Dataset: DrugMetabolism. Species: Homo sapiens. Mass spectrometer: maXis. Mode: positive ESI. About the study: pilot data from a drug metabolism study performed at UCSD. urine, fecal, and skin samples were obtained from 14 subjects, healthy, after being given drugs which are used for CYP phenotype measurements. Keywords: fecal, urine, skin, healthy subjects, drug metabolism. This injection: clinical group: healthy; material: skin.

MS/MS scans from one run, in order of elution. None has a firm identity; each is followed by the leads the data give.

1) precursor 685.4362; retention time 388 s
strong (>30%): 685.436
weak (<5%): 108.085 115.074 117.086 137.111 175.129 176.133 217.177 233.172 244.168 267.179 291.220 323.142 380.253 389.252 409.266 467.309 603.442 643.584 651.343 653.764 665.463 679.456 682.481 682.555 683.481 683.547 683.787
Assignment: Composition C42H63NaO4P+; not identified further. Another ion of the same compound would help confirm this.

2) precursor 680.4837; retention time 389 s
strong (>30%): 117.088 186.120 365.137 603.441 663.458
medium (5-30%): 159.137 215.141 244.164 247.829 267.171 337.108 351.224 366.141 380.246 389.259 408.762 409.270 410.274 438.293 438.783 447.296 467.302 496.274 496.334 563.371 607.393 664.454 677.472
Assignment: Ion formula probably C42H67NO4P+. A better scan would help confirm this.

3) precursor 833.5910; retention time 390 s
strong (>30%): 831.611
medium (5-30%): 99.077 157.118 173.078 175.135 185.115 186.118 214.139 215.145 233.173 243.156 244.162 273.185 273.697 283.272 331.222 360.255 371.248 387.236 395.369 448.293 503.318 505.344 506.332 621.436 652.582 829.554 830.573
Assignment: Ion formula probably C48H83NO8P+. The selected precursor is its M+1 isotope peak.

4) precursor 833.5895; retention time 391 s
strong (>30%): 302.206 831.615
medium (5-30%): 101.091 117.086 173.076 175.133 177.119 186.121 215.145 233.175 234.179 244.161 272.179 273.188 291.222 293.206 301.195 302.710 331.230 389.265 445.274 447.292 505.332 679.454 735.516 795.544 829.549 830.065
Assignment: Ion formula probably C48H83NO8P+. The selected precursor is its M+1 isotope peak.

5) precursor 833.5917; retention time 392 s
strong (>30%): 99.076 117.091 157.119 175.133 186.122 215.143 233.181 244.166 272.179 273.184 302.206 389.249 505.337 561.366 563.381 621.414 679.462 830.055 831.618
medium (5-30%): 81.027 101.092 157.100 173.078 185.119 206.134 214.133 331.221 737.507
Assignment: Ion formula probably C48H83NO8P+. The selected precursor is its M+1 isotope peak.

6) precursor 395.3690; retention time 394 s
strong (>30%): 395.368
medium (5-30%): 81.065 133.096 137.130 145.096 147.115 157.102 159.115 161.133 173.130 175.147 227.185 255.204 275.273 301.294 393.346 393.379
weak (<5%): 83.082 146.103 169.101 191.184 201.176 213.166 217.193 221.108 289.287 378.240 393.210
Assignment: Ion formula probably C29H47+. A better scan would help confirm this.

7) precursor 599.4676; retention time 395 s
strong (>30%): 411.362 [C29H47O+]
medium (5-30%): 412.365 507.418 [C35H55O2+ loss of C3H8O3] 597.466
weak (<5%): 197.011 213.003 329.163 413.370 414.369 509.418 583.433 596.398
Assignment: C38H63O5+; most likely C38H62O5 as [M+H]+. No structure assigned.
Chance of each structure for C38H62O5 [M+H]+: CCC(CCC(C)C1CCC2C3C(=O)C=C4CC(OC(=O)CCCCCCCC(=O)O)CCC4(C)C3CCC12C)C(C)C (in silico): 0.18; something else: 0.82

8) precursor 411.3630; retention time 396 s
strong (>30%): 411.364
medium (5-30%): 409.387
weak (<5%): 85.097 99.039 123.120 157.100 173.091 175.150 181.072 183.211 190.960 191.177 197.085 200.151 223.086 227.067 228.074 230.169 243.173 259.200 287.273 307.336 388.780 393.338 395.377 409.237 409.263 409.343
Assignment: Ion formula probably C29H47O+. A better scan would help confirm this.

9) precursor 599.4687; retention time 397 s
strong (>30%): 411.362 [C29H47O+]
medium (5-30%): 317.172 [C19H25O4+] 412.366 413.373 [C29H49O+] 597.469
weak (<5%): 318.173 414.378 507.410 508.416 596.419 599.463 [C38H63O5+ precursor]
Assignment: C38H63O5+; most likely C38H62O5 as [M+H]+. No structure assigned. A better scan would help confirm this.
Chance of each structure for C38H62O5 [M+H]+: CCC(CCC(C)C1CCC2C3C(=O)C=C4CC(OC(=O)CCCCCCCC(=O)O)CCC4(C)C3CCC12C)C(C)C (in silico): 0.13; something else: 0.87

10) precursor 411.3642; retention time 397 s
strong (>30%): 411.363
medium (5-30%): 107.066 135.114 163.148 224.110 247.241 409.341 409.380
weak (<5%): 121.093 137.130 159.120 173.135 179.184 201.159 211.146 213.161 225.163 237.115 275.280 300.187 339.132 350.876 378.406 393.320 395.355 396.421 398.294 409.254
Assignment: Ion formula probably C29H47O+. A better scan would help confirm this.

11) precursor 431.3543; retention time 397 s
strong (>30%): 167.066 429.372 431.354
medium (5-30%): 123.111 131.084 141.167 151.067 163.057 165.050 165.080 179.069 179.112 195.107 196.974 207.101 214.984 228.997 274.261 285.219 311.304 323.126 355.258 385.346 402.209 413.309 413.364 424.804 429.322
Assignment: Ion formula probably C28H47O3+. A better scan would help confirm this. Much of the strong signal is not assigned to this ion.

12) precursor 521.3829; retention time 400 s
strong (>30%): 521.383 [C29H54NaO6+ precursor]
medium (5-30%): 355.285 [C21H39O4+]
weak (<5%): 97.069 99.040 [C3H8NaO2+] 122.030 127.102 127.146 [C9H19+] 197.010 234.202 250.264 253.146 327.252 328.257 331.326 347.183 349.231 [C19H34NaO4+] 356.285 377.264 [C21H38NaO4+] 378.275 435.804 439.206 440.294 459.304 462.912 519.050 519.222 519.453 519.508
Assignment: Ion formula probably C29H54NaO6+.

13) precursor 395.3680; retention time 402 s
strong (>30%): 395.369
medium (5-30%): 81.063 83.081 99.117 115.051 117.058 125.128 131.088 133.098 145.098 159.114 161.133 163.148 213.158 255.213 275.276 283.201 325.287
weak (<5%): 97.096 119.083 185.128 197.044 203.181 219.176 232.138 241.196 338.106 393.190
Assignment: Ion formula probably C29H47+. A better scan would help confirm this.

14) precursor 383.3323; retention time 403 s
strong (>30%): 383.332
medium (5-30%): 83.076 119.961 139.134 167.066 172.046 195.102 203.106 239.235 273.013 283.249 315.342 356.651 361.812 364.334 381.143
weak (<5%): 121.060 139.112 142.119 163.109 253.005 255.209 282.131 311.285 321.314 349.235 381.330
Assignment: Ion formula probably C27H43O+. A better scan would help confirm this.

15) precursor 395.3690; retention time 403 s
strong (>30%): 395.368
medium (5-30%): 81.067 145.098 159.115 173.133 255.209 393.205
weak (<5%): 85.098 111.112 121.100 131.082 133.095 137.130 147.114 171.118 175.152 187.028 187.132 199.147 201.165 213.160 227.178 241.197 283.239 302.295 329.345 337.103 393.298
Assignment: Ion formula probably C29H47+. A better scan would help confirm this.

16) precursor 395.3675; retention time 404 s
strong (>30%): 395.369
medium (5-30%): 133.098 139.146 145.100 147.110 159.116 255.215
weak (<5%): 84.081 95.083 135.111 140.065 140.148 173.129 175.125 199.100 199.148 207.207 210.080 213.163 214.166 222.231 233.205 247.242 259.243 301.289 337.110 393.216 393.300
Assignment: Fragments with one fitting formula: 84.081 C5H10N+. Formula: undetermined. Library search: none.

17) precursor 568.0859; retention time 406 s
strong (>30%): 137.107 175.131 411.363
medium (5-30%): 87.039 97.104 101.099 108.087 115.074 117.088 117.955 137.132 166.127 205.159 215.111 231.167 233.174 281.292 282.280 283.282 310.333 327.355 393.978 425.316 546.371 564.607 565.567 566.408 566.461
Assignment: Fragments with one fitting formula: 137.132 C10H17+, 137.107 C8H13N2+. Formula: undetermined. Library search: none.

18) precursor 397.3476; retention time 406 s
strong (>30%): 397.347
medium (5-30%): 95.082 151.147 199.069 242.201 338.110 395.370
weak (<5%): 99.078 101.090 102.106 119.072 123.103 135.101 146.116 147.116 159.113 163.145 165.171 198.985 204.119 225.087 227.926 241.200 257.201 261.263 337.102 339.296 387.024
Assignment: Ion formula probably C28H45O+. A better scan would help confirm this.

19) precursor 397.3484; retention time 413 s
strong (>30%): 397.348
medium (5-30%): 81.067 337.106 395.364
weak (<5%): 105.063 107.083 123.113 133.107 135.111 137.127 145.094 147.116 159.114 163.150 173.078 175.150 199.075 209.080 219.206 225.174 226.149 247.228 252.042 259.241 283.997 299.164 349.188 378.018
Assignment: Ion formula probably C28H45O+. A better scan would help confirm this.
